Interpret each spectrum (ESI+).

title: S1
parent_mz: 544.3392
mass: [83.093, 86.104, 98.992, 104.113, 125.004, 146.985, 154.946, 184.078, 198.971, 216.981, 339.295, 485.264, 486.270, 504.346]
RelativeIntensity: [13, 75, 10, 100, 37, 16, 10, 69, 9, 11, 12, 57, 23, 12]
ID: Ion formula probably C26H52NNaO7P+. This ion alone may not settle the call. Retention 3.1 min.
Assigned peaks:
- 485.264 C23H43NaO7P+ (loss of C3H9N)
- 184.078 C12H10NO+
- 146.985 C4H4O4P+

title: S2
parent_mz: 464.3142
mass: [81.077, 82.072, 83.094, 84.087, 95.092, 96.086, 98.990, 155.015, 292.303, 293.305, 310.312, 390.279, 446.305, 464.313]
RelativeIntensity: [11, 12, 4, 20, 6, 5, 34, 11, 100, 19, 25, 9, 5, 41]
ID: Likely the lipid LPE O-18:2 (C23H46NO6P, [M+H]+). A better scan would help confirm this. Retention 3.1 min.
Assigned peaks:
- 464.313 precursor
- 446.305 C23H45NO5P+ (loss of H2O)
- 390.279 C20H41NO4P+ (loss of C3H6O2)
- 310.312 C20H40NO+ (loss of C3H7O5P)
- 292.303 C20H38N+ (loss of C3H9O6P)

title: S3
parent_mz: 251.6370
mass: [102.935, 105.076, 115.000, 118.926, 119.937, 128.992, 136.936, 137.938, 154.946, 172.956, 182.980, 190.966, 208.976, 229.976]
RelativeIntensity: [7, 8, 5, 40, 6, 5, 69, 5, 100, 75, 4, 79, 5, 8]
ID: Likely inorganic or metal-containing ion. Retention 3.1 min.

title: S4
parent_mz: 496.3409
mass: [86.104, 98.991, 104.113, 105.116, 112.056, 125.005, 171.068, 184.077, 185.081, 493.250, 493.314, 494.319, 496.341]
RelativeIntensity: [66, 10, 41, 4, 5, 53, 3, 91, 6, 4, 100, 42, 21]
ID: Ion formula C24H51NO7P+; adduct and structure open. Retention 3.1 min.

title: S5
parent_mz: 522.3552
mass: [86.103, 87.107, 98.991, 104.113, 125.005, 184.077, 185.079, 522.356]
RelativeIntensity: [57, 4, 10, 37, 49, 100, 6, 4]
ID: Ion formula C26H53NO7P+; adduct and structure open. A better scan would help confirm this. Some main peaks are unassigned, so the spectrum may be mixed. Retention 3.2 min.

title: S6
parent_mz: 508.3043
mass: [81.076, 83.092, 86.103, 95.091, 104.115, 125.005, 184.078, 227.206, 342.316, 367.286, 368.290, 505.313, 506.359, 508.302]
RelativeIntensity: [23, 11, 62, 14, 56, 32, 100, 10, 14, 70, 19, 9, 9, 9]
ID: Ion formula C24H47NO8P+; adduct and structure open. Retention 3.2 min.

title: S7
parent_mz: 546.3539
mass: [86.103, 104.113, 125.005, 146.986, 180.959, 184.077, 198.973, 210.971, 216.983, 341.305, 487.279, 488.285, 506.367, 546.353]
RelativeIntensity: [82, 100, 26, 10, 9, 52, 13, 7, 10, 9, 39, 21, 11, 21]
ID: Ion formula probably C26H54NNaO7P+. Some main peaks are unassigned, so the spectrum may be mixed. Retention 3.3 min.

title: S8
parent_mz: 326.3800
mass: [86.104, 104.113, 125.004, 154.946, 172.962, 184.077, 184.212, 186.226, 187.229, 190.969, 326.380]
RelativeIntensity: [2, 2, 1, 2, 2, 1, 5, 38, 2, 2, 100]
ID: Ion formula probably C22H48N+. Retention 3.3 min.

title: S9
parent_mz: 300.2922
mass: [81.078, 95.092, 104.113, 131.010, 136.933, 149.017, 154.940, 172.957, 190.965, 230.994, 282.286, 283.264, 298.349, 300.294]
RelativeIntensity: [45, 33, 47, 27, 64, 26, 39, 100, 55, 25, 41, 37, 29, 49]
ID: Formula: undetermined. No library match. Retention 3.5 min.

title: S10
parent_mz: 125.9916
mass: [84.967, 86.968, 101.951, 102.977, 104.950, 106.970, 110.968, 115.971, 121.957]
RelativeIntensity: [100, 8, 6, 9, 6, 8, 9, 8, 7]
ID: Likely inorganic or metal-containing ion. A better scan would help confirm this. Retention 3.6 min.

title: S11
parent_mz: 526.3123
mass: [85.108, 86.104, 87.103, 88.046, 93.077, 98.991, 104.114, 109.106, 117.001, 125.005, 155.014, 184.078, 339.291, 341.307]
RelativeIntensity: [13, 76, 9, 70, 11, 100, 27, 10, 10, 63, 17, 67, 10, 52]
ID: Ion formula C24H49NO9P+; adduct and structure open. Some main peaks are unassigned, so the spectrum may be mixed. Retention 3.6 min.

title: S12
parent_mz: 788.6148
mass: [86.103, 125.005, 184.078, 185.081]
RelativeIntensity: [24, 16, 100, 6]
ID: Ion C44H87NO8P+, likely [M+H]+ of C44H86NO8P; structure open. A better scan would help confirm this. Retention 3.8 min.
Assigned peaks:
- 184.078 C12H10NO+

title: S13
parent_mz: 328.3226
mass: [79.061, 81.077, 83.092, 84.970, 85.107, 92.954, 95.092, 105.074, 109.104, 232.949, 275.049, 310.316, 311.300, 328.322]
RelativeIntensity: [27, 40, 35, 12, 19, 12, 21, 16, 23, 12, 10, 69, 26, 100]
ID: Ion formula probably C20H42NO2+. Retention 3.9 min.

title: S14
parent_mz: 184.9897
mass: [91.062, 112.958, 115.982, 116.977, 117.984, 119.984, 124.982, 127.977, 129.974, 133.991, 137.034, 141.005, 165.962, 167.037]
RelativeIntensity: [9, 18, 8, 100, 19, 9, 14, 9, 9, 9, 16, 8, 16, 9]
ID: Likely inorganic or metal-containing ion. A better scan would help confirm this. Retention 3.9 min.

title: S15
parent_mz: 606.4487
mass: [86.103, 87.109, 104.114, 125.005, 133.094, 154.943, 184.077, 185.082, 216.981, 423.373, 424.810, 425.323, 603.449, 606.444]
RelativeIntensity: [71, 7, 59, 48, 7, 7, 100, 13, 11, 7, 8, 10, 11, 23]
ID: Ion C32H65NO7P+, likely [M+H]+ of C32H64NO7P; structure open. Some main peaks are unassigned, so the spectrum may be mixed. Retention 4.1 min.

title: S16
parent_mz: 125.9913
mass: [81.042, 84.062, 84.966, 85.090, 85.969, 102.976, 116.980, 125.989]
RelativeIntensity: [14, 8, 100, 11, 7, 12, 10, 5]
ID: Likely inorganic or metal-containing ion. Retention 4.1 min.

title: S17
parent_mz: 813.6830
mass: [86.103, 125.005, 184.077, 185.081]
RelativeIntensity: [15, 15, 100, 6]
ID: Ion C47H94N2O6P+, likely [M+H]+ of C47H93N2O6P; structure open. Retention 4.2 min.
Assigned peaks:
- 184.077 C12H10NO+

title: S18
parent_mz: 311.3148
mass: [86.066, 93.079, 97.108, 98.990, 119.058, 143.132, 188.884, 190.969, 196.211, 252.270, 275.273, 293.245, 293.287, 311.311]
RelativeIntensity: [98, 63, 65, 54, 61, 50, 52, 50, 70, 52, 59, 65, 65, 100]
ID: Formula: undetermined. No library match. Retention 4.2 min.

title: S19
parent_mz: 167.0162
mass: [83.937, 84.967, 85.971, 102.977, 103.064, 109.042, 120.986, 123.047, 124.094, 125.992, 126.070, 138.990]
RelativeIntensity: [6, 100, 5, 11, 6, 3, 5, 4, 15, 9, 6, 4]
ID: Likely inorganic or metal-containing ion. A better scan would help confirm this. Retention 4.3 min.

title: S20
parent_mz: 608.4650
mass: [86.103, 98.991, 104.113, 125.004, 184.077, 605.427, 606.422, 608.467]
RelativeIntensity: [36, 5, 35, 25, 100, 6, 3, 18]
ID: Likely the lipid PC O-24:0 (C32H66NO7P, [M+H]+). Retention 4.4 min.
Assigned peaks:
- 608.467 precursor
- 184.077 C12H10NO+

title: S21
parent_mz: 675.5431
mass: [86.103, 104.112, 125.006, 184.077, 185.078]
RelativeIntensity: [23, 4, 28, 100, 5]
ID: Likely the lipid SM 32:1;O2 (C37H75N2O6P, [M+H]+). A better scan would help confirm this. Retention 4.4 min.
Assigned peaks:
- 184.077 C12H10NO+

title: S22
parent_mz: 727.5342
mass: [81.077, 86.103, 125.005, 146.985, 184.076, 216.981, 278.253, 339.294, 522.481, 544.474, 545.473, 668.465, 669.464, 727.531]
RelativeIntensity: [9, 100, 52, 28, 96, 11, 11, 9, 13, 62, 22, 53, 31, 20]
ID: Ion formula probably C38H77N2NaO7P+. Retention 4.5 min.
Assigned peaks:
- 727.531 precursor
- 669.464 C34H67N2NaO7P+ (loss of C4H10)
- 668.465 C35H68NNaO7P+ (loss of C3H9N)
- 184.076 C12H10NO+
- 146.985 C4H4O4P+

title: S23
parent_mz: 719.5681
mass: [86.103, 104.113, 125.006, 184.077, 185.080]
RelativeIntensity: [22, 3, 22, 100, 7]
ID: Ion C39H80N2O7P+, likely [M+H]+ of C39H79N2O7P; structure open. Retention 4.7 min.
Assigned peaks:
- 184.077 C12H10NO+

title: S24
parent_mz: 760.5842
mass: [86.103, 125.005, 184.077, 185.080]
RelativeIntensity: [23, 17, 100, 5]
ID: A weak lead: PC 34:1, C42H82NO8P, [M+H]+. The call may need more than this one scan. Retention 4.8 min.
Assigned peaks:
- 184.077 C12H10NO+

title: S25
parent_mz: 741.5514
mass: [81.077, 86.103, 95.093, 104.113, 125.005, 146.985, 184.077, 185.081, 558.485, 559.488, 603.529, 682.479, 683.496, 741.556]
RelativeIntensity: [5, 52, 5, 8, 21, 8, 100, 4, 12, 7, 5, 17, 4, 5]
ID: Ion formula probably C39H79N2NaO7P+. Retention 4.8 min.
Assigned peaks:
- 741.556 precursor
- 682.479 C36H70NNaO7P+ (loss of C3H9N)
- 184.077 C12H10NO+
- 146.985 C4H4O4P+

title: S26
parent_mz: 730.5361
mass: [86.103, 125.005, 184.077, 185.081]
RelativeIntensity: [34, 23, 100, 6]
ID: Ion C40H77NO8P+, likely [M+H]+ of C40H76NO8P; structure open. A better scan would help confirm this. Retention 5.1 min.
Assigned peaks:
- 184.077 C12H10NO+

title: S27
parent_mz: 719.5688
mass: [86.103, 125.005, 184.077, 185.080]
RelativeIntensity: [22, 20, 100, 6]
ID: Ion formula probably C39H80N2O7P+. A better scan would help confirm this. Retention 5.3 min.
Assigned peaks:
- 184.077 C12H10NO+

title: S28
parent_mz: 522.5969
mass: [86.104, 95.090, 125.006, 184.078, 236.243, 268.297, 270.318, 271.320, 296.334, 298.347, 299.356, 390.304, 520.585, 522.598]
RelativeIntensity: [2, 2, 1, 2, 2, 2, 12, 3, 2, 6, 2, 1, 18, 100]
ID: Ion formula C36H76N+; adduct and structure open. Retention 5.3 min.

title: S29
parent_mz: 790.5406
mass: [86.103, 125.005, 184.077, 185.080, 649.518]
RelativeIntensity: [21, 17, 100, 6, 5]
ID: Ion formula probably C45H77NO8P+. Retention 5.4 min.
Assigned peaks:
- 184.077 C12H10NO+

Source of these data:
Species: Mus musculus
Mass spectrometer: impact
Extract: organic (dichloromethane:methanol 3:1)
Material: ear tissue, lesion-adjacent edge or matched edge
Treatment: uninfected control
Time: 8 weeks post-infection
Project: Leishmania major ear infection Apr 2017
Tags: cutaneous leishmaniasis, ear
Accession: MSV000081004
